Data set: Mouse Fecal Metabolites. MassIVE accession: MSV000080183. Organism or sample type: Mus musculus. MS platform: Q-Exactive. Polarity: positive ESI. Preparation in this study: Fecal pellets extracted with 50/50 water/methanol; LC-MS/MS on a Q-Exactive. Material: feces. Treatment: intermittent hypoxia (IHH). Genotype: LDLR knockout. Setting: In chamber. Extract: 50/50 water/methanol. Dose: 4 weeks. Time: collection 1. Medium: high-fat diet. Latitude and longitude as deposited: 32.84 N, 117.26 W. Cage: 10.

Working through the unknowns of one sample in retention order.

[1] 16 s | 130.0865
56.0499 33
67.0546 35
70.0654 43 C4H8N+
71.9296 69
72.9374 162
78.0628 31
84.0445 189 C4H6NO+
84.0809 999 C5H10N+
85.0285 41 C4H5O2+
85.0841 76
86.0965 309 C5H12N+
87.0041 97
88.0042 32
88.9526 72
88.9903 56
89.9398 68
90.9477 75
97.0077 95
99.0032 66
102.0219 202
107.0009 186
107.9505 118
113.9638 134
120.0323 97
122.0194 136
125.0116 55
125.9612 171
130.0865 407 precursor
Result: The ion is C6H12NO2+. A better scan would help confirm this.

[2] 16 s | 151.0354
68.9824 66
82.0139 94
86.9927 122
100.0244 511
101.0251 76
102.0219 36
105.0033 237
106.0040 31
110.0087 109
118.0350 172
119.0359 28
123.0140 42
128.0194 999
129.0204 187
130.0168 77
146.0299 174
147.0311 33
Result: Likely magnesium adduct ion: MgC5H7N2O2+.

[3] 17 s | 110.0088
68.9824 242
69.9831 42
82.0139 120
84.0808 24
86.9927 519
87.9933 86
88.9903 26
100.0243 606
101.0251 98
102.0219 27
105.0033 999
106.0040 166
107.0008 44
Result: Likely magnesium adduct ion: MgC3H4NO2+.

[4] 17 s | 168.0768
84.0809 26
95.0604 999 C5H7N2+
96.0632 66
107.0604 24
109.0761 28
124.0871 125 C6H10N3+
128.0194 60
146.0299 23
152.0706 134
168.0768 619 precursor
Result: Likely Spinacine, O=C(O)C1Cc2[nH]cnc2CN1 (C7H9N3O2, [M+H]+).
Candidates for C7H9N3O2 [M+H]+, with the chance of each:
  0.86 Spinacine, O=C(O)C1Cc2[nH]cnc2CN1
  0.14 not listed

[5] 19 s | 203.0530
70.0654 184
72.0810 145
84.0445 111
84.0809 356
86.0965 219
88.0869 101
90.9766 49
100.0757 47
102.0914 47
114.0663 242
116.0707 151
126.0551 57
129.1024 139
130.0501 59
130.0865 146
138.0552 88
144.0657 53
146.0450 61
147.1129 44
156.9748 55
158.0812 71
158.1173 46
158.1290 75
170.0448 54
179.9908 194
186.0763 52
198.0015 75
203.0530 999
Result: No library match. Formula: undetermined. Small ions: 130.0501 C5H8NO3+, 84.0445 C4H6NO+. Often a marker: 84.0445 (glutamate or glutamine fragment); isomers are possible.

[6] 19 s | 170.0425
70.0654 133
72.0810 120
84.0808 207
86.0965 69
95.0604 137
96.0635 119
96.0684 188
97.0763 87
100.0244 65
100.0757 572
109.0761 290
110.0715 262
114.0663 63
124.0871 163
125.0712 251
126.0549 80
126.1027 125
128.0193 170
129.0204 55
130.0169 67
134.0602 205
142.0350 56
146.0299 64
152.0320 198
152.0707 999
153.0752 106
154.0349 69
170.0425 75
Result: The ion is C5H9NNaO4+. Much of the strong signal is not assigned to this ion.

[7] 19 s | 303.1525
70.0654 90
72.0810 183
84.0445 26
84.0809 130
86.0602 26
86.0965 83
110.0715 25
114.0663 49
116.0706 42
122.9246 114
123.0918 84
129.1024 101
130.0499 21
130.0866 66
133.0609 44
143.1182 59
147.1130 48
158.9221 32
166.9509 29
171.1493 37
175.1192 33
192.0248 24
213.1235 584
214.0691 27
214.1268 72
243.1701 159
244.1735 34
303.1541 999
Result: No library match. Tentative formulas, best first: C13H23N2O6+ (83% of fragment height). Small ions: 123.0918 C7H11N2+, 116.0706 C5H10NO2+, 86.0965 C5H12N+, 84.0809 C5H10N+, 72.0810 C4H10N+, 70.0654 C4H8N+. Often a marker: 84.0809 (lysine or pipecolate immonium), 70.0654 (proline immonium); isomers are possible.

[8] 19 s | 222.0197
70.0655 16 C4H8N+
72.0811 24 C4H10N+
74.0603 25 C3H8NO+
84.0446 13 C4H6NO+
84.0809 41 C5H10N+
86.0965 160 C5H12N+
87.0998 12
102.0551 10 C4H8NO2+
126.0551 19
129.1024 20
130.0865 18
138.0553 18
140.0710 11
144.0659 13
149.0134 11
158.0812 23
162.9461 177 C2H4KO4S+
164.9458 11
168.0680 10
170.9905 14
186.0763 43
189.0012 12
198.9856 27
204.0871 38
206.1030 13
216.9960 17
218.9837 15
222.0198 999 precursor
Result: Tentative composition C5H13KNO4S+.
Candidates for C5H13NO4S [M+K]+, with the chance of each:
  0.47 choline sulfate, C[N+](C)(C)CCOS(=O)(=O)[O-]
  0.53 not listed

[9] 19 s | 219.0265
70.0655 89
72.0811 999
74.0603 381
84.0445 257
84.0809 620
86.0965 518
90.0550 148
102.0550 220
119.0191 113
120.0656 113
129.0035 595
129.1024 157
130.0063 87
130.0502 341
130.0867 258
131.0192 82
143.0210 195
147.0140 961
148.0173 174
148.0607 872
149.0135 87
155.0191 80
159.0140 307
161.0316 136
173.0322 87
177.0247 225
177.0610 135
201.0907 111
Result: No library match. Formula: undetermined. Small ions: 130.0502 C5H8NO3+, 102.0550 C4H8NO2+, 90.0550 C3H8NO2+, 84.0445 C4H6NO+, 74.0603 C3H8NO+, 70.0655 C4H8N+. Often a marker: 84.0445 (glutamate or glutamine fragment); isomers are possible.

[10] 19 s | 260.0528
69.0703 39
70.0654 91 C4H8N+
72.0810 140 C4H10N+
81.0337 51 C5H5O+
84.0444 95 C4H6NO+
84.0809 987 C5H10N+
85.0842 61
86.0601 139 C4H8NO+
86.0965 999 C5H12N+
87.0998 46
102.0551 43 C4H8NO2+
114.0550 47 C5H8NO2+
114.0664 200
116.0709 42
128.0709 57 C6H10NO2+
129.1024 462
130.0502 115 C5H8NO3+
130.0865 463 C6H12NO2+
143.1185 41
147.0767 99
147.1129 352
148.0606 167 C5H10NO4+
157.0970 39
189.0872 162
199.1069 36
213.1236 84
243.1685 43
260.0527 675 precursor
Result: Tentative composition C8H15KNO6+. This ion alone may not settle the call.

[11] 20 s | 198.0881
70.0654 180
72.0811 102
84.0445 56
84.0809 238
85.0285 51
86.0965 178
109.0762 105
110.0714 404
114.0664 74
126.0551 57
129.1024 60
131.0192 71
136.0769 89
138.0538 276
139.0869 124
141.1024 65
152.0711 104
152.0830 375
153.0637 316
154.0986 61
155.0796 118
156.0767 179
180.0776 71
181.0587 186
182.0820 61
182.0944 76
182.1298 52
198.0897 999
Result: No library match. Formula: undetermined. Mass differences fit H2O to 180.0776, C2H2O to 156.0767, CO2 to 154.0986, CH2O2 to 152.0830. Small ions: 136.0769 C8H10NO+, 109.0762 C6H9N2+, 86.0965 C5H12N+, 85.0285 C4H5O2+, 84.0809 C5H10N+, 84.0445 C4H6NO+, 72.0811 C4H10N+, 70.0654 C4H8N+. Often a marker: 136.0769 (tyrosine immonium), 86.0965 (leucine or isoleucine immonium), 84.0809 (lysine or pipecolate immonium); isomers are possible.

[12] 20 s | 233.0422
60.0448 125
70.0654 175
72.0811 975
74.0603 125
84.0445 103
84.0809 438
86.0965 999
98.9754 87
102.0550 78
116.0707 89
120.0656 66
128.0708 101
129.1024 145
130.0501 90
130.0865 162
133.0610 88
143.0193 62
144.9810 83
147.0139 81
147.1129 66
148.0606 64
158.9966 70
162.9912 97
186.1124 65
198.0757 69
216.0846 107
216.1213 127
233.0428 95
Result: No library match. Formula: undetermined. Small ions: 130.0501 C5H8NO3+, 116.0707 C5H10NO2+, 102.0550 C4H8NO2+, 84.0809 C5H10N+, 84.0445 C4H6NO+, 74.0603 C3H8NO+, 72.0811 C4H10N+, 70.0654 C4H8N+, 60.0448 C2H6NO+. Often a marker: 84.0809 (lysine or pipecolate immonium), 70.0654 (proline immonium); isomers are possible.

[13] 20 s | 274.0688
60.0560 126
70.0654 567 C4H8N+
72.0811 464 C4H10N+
83.0604 140
84.0445 393 C4H6NO+
84.0809 999 C5H10N+
86.0965 267 C5H12N+
102.0551 121 C4H8NO2+
112.0871 111
114.0664 386
116.0707 169 C5H10NO2+
122.9247 276
128.0723 99
129.0660 142
129.1024 490
130.0501 197 C5H8NO3+
130.0866 331 C6H12NO2+
147.1129 210
159.0278 756 C6H7O5+
175.1194 345
183.1130 160
213.1234 103
241.0817 91
257.1270 110
257.1643 125
258.1122 177
258.1479 149
274.0703 107 precursor
Result: Tentative composition C9H17KNO6+. This ion alone may not settle the call.

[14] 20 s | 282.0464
70.0655 401 C4H8N+
72.0811 345 C4H10N+
74.0603 174 C3H8NO+
81.0336 168 C5H5O+
84.0444 222 C4H6NO+
84.0809 999 C5H10N+
86.0965 176 C5H12N+
102.0551 216 C4H8NO2+
109.0762 333 C6H9N2+
110.0715 290 C5H8N3+
114.0552 244 C5H8NO2+
120.0656 180 C4H10NO3+
126.1029 218
129.1024 174 C6H13N2O+
130.0502 214 C5H8NO3+
130.0865 630 C6H12NO2+
132.0660 175 C5H10NO3+
133.0320 222
136.0776 262
137.0462 145
147.1131 418
148.0606 335 C5H10NO4+
150.0775 429 C5H12NO4+
152.0587 276 C5H11KN3+
152.0839 169
170.0927 554
246.0824 246
246.1030 176
Result: Tentative composition C7H14KN3NaO5+. This ion alone may not settle the call.

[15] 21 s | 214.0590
70.0654 975 C4H8N+
72.0811 822 C4H10N+
81.0337 135 C5H5O+
84.0445 193 C4H6NO+
84.0809 999 C5H10N+
86.0601 133 C4H8NO+
86.0965 404 C5H12N+
102.0915 293 C5H12NO+
110.0715 468 C5H8N3+
114.0664 475 C4H8N3O+
116.0708 610 C5H10NO2+
123.0918 988
124.0967 191
128.1071 135
129.1024 262 C6H13N2O+
130.0865 205 C6H12NO2+
142.0351 198
152.0710 134
155.0815 276
156.0788 179
160.0457 182
170.0299 884
179.0815 222
188.0407 401
197.0951 225
197.1318 132
206.0513 220
214.0621 302
Result: Likely Citrulline, NC(=O)NCCCC(N)C(=O)O (C6H13N3O3, [M+K]+). Likely class: Carboxylic acids and derivatives. A better scan would help confirm this.
Candidates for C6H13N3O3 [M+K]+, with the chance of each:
  0.79 Citrulline, NC(=O)NCCCC(N)C(=O)O
  0.21 not listed

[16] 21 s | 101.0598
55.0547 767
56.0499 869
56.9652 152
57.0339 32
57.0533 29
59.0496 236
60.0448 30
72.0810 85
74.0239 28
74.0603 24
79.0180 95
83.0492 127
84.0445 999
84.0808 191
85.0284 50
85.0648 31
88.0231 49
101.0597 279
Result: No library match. Formula: undetermined. Mass differences fit H2O to 83.0492, C2H2O to 59.0496, CH2O2 to 55.0547. Small ions: 59.0496 C3H7O+, 56.0499 C3H6N+, 55.0547 C4H7+.

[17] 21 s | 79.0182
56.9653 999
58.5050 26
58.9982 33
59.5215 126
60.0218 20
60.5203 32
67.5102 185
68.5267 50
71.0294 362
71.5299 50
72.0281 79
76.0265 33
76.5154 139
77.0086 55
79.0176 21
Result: Tentative composition C5H3O+. Possibly formed in the source. Much of the strong signal is not assigned to this ion.

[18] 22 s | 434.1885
70.0654 102 C4H8N+
72.0811 221 C4H10N+
84.0444 31 C4H6NO+
84.0809 108 C5H10N+
112.0394 48 C5H6NO2+
112.1121 44 C7H14N+
127.0868 162 C6H11N2O+
129.1023 37 C6H13N2O+
130.0866 58 C6H12NO2+
147.1130 30 C6H15N2O2+
151.0867 31 C8H11N2O+
169.0972 442 C8H13N2O2+
170.1012 35
183.1128 48 C9H15N2O2+
184.0635 41 C5H14NO4S+
201.0696 247
235.0569 41
240.1704 44 C12H22N3O2+
257.1969 42 C12H25N4O2+
266.0985 32 C9H20N3O2S2+
272.1412 39
296.1127 43 C15H22NOS2+
306.1301 60 C12H24N3O2S2+
323.1569 126 C12H27N4O2S2+
392.1788 45 C15H30N5O3S2+
416.1809 68 C17H30N5O3S2+
417.1685 33
434.1895 999 precursor
Result: Ion C17H32N5O4S2+, likely [M+H]+ of C17H31N5O4S2; structure open.

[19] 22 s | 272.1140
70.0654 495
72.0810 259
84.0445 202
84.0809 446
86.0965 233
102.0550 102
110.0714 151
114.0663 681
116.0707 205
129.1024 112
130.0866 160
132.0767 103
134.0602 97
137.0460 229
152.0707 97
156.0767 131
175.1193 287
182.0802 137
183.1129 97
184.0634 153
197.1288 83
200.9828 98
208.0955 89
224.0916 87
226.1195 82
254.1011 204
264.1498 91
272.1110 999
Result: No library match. Formula: undetermined. Small ions: 116.0707 C5H10NO2+, 102.0550 C4H8NO2+, 86.0965 C5H12N+, 84.0809 C5H10N+, 84.0445 C4H6NO+, 72.0810 C4H10N+, 70.0654 C4H8N+. Often a marker: 86.0965 (leucine or isoleucine immonium), 84.0809 (lysine or pipecolate immonium), 84.0445 (glutamate or glutamine fragment); isomers are possible.
